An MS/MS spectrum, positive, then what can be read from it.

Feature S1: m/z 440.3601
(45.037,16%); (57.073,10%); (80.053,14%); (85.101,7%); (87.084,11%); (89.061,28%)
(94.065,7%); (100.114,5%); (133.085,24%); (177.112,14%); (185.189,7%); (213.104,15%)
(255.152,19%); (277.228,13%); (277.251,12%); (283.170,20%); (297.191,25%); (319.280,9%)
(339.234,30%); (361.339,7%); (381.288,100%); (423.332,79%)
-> Tentative composition C22H50NO7+. The call may need more than this one scan. Elutes at 752 s.
Structure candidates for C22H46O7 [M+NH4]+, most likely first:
CCCCCCCCCCOCCOCCOCCOCCOCCOCCO, p=0.30
CC(C)CCCCCCCOCCOCCOCCOCCOCCOCCO, p=0.03
none of these, p=0.67
Peak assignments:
85.101 = C6H13+
89.061 = C4H9O2+
133.085 = C6H13O3+
177.112 = C8H17O4+
185.189 = C12H25O+
277.251 = C19H33O+ (C3H17NO6 lost)
297.191 = C13H29O7+ (C9H21N lost)
339.234 = C16H35O7+ (C6H15N lost)
381.288 = C19H41O7+ (C3H9N lost)
423.332 = C22H47O7+ (NH3 lost)

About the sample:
Source given for the study: unidentified soil organisms
Instrument: TripleTOF 5600
Run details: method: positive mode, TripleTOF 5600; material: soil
Dataset: Nitrogen deposition soil samples
